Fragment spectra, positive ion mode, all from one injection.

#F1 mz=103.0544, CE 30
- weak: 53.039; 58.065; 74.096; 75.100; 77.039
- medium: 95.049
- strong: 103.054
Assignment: Ion formula C8H7+; adduct and structure open. Elutes at 4.2 min.

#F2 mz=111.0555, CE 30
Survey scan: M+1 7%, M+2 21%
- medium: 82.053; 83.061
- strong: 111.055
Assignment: [M+H]+ of C5H6N2O, probably Imidazole-4-acetaldehyde, O=CCc1c[nH]cn1. Estimated probability 0.74. Elutes at 4.2 min.
Peak formulas, by exact mass: m/z 111.055 precursor | m/z 83.061 C4H7N2+ (loss of CO)
Candidates for C5H6N2O [M+H]+, with the chance of each: Imidazole-4-acetaldehyde, O=CCc1c[nH]cn1 0.74 | something else 0.26

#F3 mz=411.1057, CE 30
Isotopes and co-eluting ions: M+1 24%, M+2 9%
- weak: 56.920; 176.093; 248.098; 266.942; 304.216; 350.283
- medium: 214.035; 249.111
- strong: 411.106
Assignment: Ion formula probably C20H20NaO8+. A better scan would help confirm this. Elutes at 4.2 min.

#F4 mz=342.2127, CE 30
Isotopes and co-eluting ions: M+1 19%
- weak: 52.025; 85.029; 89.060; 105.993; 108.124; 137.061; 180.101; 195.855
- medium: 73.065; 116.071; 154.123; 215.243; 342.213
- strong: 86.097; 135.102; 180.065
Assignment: Ion formula probably C14H32NO8+. Estimated probability 0.51. Elutes at 4.2 min.
Peak formulas, by exact mass: m/z 342.213 precursor | m/z 180.101 C10H14NO2+ (loss of C4H18O6) | m/z 180.065 C9H10NO3+ (loss of C5H22O5) | m/z 154.123 C9H16NO+ (loss of C5H16O7) | m/z 137.061 C8H9O2+ | m/z 135.102 C6H15O3+ | m/z 116.071 C5H10NO2+ | m/z 89.060 C4H9O2+ | m/z 86.097 C5H12N+ | m/z 85.029 C4H5O2+ | m/z 73.065 C4H9O+
Candidates for C14H31NO8 [M+H]+, with the chance of each: NOCCOCCOCCOCCOCCOCCOCCO 0.16 | something else 0.84

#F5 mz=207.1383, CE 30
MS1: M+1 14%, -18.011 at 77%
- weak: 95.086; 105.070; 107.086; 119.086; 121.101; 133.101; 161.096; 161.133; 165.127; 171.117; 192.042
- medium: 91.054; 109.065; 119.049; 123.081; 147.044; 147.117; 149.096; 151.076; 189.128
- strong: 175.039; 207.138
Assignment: Likely formula C13H18O2 ([M+H]+, ion C13H19O2+). Estimated probability 0.75. Elutes at 4.2 min.
Peak formulas, by exact mass: m/z 207.138 precursor | m/z 189.128 C13H17O+ (loss of H2O) | m/z 171.117 C13H15+ (loss of 2 H2O) | m/z 165.127 C11H17O+ (loss of C2H2O) | m/z 161.133 C12H17+ (loss of CH2O2) | m/z 161.096 C11H13O+ (loss of C2H6O) | m/z 151.076 C9H11O2+ (loss of C4H8) | m/z 149.096 C10H13O+ (loss of C3H6O) | m/z 147.117 C11H15+ (loss of C2H4O2) | m/z 133.101 C10H13+ (loss of C3H6O2) | m/z 123.081 C8H11O+ (loss of C5H8O) | m/z 121.101 C9H13+ (loss of C4H6O2) | m/z 119.086 C9H11+ (loss of C4H8O2) | m/z 119.049 C8H7O+ (loss of C5H12O) | m/z 109.065 C7H9O+ (loss of C6H10O) | m/z 107.086 C8H11+ (loss of C5H8O2) | m/z 105.070 C8H9+ (loss of C5H10O2) | m/z 95.086 C7H11+ (loss of C6H8O2) | m/z 91.054 C7H7+ (loss of C6H12O2)
Candidates for C13H18O2 [M+H]+, with the chance of each: CC1=CCC2(O1)C(C)=CC(=O)CC2(C)C 0.08 | 3,5,5-trimethyl-4-[(E)-3-oxobut-1-enyl]cyclohex-2-en-1-one, CC(=O)C=CC1C(C)=CC(=O)CC1(C)C 0.08 | CC1=CC2=CCC(C)(C)C2(O)CC(=O)C1 0.04 | something else 0.80

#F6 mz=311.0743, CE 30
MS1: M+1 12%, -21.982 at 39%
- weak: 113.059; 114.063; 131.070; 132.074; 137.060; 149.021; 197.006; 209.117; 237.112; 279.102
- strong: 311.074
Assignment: Likely formula C12H16O8 ([M+Na]+, ion C12H16NaO8+). Elutes at 4.2 min.

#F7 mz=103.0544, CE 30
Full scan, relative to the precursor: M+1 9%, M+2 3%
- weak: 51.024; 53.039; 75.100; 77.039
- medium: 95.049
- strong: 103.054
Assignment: Ion formula C8H7+; adduct and structure open. Elutes at 4.2 min.

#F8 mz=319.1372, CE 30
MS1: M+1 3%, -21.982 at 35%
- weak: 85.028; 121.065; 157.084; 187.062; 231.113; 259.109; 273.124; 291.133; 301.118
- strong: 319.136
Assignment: Ion formula C12H24NaO8+; adduct and structure open. A better scan would help confirm this. Elutes at 4.2 min.

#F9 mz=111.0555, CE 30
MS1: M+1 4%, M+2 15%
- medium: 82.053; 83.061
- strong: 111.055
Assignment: [M+H]+ of C5H6N2O, probably Imidazole-4-acetaldehyde, O=CCc1c[nH]cn1. Class: Azoles. Estimated probability 0.74. Elutes at 4.2 min.
Peak formulas, by exact mass: m/z 111.055 precursor | m/z 83.061 C4H7N2+ (loss of CO)
Candidates for C5H6N2O [M+H]+, with the chance of each: Imidazole-4-acetaldehyde, O=CCc1c[nH]cn1 0.74 | something else 0.26

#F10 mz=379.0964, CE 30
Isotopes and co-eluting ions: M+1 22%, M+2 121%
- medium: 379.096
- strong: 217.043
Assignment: Ion formula probably C17H19N2O6S+. Estimated probability 0.67. Elutes at 4.2 min.
Peak formulas, by exact mass: m/z 379.096 precursor | m/z 217.043 C11H9N2OS+ (loss of C6H10O5)
Candidates for C17H18N2O6S [M+H]+, with the chance of each: Hydroxycamalexin-O-hexoside, OCC1OC(Oc2ccc3[nH]cc(-c4nccs4)c3c2)C(O)C(O)C1O 0.20 | Cc1cc(-c2ccco2)c(C#N)c(=S)n1C1OC(CO)C(O)C(O)C1O 0.05 | something else 0.75

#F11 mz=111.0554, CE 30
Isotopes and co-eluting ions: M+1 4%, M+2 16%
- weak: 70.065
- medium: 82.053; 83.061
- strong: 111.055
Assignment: Tentatively Imidazole-4-acetaldehyde, O=CCc1c[nH]cn1 (C5H6N2O, [M+H]+). Class: Azoles. Estimated probability 0.67. Elutes at 4.3 min.
Peak formulas, by exact mass: m/z 111.055 precursor | m/z 83.061 C4H7N2+ (loss of CO)
Candidates for C5H6N2O [M+H]+, with the chance of each: Imidazole-4-acetaldehyde, O=CCc1c[nH]cn1 0.67 | something else 0.33

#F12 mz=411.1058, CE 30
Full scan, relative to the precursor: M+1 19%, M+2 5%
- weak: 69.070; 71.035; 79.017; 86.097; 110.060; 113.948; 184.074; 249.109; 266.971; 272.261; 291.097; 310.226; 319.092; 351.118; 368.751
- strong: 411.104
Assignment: Fragments with one fitting formula: 110.060 C6H8NO+, 86.097 C5H12N+, 69.070 C5H9+. Elutes at 4.3 min.

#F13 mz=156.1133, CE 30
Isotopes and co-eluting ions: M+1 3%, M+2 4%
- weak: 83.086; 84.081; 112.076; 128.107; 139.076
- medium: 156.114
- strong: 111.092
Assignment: Likely formula C7H13N3O ([M+H]+, ion C7H14N3O+). Class: Carboxylic acids and derivatives. Estimated probability 0.72. Elutes at 4.3 min.
Peak formulas, by exact mass: m/z 156.114 precursor | m/z 112.076 C6H10NO+ (loss of CH4N2) | m/z 111.092 C6H11N2+ (loss of CH3NO) | m/z 84.081 C5H10N+ (loss of C2H4N2O) | m/z 83.086 C6H11+ (loss of CH3N3O)

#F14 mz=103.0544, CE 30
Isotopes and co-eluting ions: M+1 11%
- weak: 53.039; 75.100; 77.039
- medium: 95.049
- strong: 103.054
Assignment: Ion formula C8H7+; adduct and structure open. Elutes at 4.3 min.

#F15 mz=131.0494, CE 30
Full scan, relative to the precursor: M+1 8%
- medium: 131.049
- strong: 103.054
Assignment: [M+H-H2O]+ of C9H8O2, probably Cinnamic acid, O=C(O)C=Cc1ccccc1. Estimated probability 0.73. Elutes at 4.4 min.
Peak formulas, by exact mass: m/z 131.049 precursor | m/z 103.054 C8H7+ (loss of CO)
Candidates for C9H8O2 [M+H-H2O]+, with the chance of each: Cinnamic acid, O=C(O)C=Cc1ccccc1 0.73 | something else 0.27

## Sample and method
Organism or sample type: Arabidopsis thaliana
Instrument: Thermo Q Exactive HF hybrid Orbitrap
Sample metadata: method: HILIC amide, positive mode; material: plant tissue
Dataset: Arabidopsis Nit1 knockout metabolomics
